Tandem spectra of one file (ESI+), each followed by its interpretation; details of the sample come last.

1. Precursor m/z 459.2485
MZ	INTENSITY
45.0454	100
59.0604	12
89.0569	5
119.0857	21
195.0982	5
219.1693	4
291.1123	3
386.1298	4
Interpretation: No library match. No confident formula. By mass alone: 119.0857 C9H11+, 59.0604 C2H7N2+.

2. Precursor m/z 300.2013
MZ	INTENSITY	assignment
45.0343	100	C2H5O+
57.0704	11	C4H9+
72.0442	13
87.0445	4	C4H7O2+
89.0600	72	C4H9O2+ (*CCOCCO)
97.1002	12	C7H13+
109.1006	2
115.0551	5	C9H7+ (loss of C3H23NO7)
133.0839	20
148.0826	2
177.1163	3
210.1886	4
238.1783	13
283.1096	4
Interpretation: [M+NH4]+ of C12H26O7, probably Hexaethylene glycol, OCCOCCOCCOCCOCCOCCO.
Structure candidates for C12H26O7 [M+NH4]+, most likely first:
- Hexaethylene glycol, OCCOCCOCCOCCOCCOCCO 0.88
- none of these 0.12

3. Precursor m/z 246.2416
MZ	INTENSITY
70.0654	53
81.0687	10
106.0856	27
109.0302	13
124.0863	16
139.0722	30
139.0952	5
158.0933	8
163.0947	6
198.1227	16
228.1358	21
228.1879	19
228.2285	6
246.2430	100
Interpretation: Ion formula probably C14H32NO2+.

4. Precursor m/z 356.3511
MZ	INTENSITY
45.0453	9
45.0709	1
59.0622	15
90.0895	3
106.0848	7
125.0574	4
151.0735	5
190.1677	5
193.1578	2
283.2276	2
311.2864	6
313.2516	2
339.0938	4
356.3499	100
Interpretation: Ion formula probably C22H46NO2+.

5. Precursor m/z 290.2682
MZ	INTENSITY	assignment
44.0502	16	C2H6N+
56.0495	29	C3H6N+
58.0653	22	C3H8N+
71.0831	13
74.0599	24	C3H8NO+
88.0748	20	C4H10NO+
122.0786	11
152.0697	10
172.9574	11
230.1392	8
242.2462	100	C15H32NO+ (loss of CH4O2)
243.2494	13
249.1495	7
290.2685	93	C16H36NO3+ precursor
Interpretation: Ion C16H36NO3+, likely [M+H]+ of C16H35NO3; structure open. Class: Organonitrogen compounds.
Structure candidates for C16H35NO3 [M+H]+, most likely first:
- N,N-bis(2-hydroxyethyl)dodecan-1-amine oxide, CCCCCCCCCCCC[N+]([O-])(CCO)CCO 0.49
- none of these 0.51

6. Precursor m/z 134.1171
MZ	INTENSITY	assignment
58.0651	46	C3H8N+ (loss of C3H8O2)
64.9274	22
78.0323	4
79.0523	6
86.0971	100	C5H12N+ (loss of CH4O2)
93.0457	10
94.0518	22
134.1133	4
Interpretation: Ion formula probably C6H16NO2+. This spectrum alone may not be enough to confirm it.

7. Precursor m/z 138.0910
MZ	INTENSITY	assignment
41.0388	8	C3H5+ (loss of C5H7NO)
43.0189	9	C2H3O+ (loss of C6H9N)
67.0547	5	C5H7+ (loss of C3H5NO)
68.0491	2
77.0375	4	C6H5+ (loss of C2H7NO)
79.0539	17	C6H7+ (loss of C2H5NO)
91.0534	3	C7H7+ (loss of CH5NO)
95.0715	18
96.0797	3	C6H10N+ (loss of C2H2O)
108.0822	4
110.0959	6	C7H12N+ (loss of CO)
119.0745	2
121.0882	60	C8H11N+•
138.0922	100	C8H12NO+ precursor
Interpretation: Ion C8H12NO+, likely [M+H]+ of C8H11NO; structure open.
Structure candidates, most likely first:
- 2,4,6-Trimethylpyridine 1-oxide, Cc1cc(C)[n+]([O-])c(C)c1 as [M+H]+ 0.25
- 1-hydroxy-2,4,5-trimethylpyridin-1-ium, Cc1cc(C)[n+](O)cc1C as [M]+ 0.13
- 1-hydroxy-2,3,6-trimethylpyridin-1-ium, Cc1ccc(C)[n+](O)c1C as [M]+ 0.09
- 1-hydroxy-2,3,4-trimethylpyridin-1-ium, Cc1cc[n+](O)c(C)c1C as [M]+ 0.07
- 2,3,5-trimethyl-1-oxidopyridin-1-ium, Cc1cc(C)c(C)[n+]([O-])c1 as [M+H]+ 0.04
- none of these 0.42

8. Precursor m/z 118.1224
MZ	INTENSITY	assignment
44.0502	65	C2H6N+ (loss of C4H10O)
45.0341	42	C2H5O+ (loss of C4H11N)
46.0653	12	C2H8N+ (loss of C4H8O)
56.0495	3
56.9436	3
58.0654	87	C3H8N+ (loss of C3H8O)
59.0732	100
72.0808	66	C4H10N+ (loss of C2H6O)
74.0964	17	C4H12N+ (loss of C2H4O)
86.0951	2
100.1124	30	C6H14N+ (loss of H2O)
118.1224	15	C6H16NO+ precursor
Interpretation: [M+H]+ of C6H15NO, probably N,N-Diethylethanolamine, CCN(CC)CCO. Class: Organonitrogen compounds.
Structure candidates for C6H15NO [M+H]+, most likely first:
- N,N-Diethylethanolamine, CCN(CC)CCO 0.80
- none of these 0.20

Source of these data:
Sample origin: Homo sapiens
Instrument: 6545 Q-TOF LC/MS
Data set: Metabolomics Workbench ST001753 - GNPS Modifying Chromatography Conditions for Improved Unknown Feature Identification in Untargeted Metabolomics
